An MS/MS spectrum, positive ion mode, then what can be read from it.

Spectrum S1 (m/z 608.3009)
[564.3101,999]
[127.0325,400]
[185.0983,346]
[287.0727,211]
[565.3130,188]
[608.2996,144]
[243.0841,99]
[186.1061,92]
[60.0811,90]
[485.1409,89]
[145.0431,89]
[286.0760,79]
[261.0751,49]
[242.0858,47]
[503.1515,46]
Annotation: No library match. No confident formula. Losses from the precursor: CO2 to 564.3101. Small ions: 60.0811 C3H10N+. Observed at 4.1 min.

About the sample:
Sample origin: Alternaria
Mass spectrometer: Q Exactive
Time: 3 weeks
Method: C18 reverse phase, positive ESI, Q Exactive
Material: fungal culture extract
Extract: ethyl acetate
Dataset: Chemical and Genetic Fungal Diversity
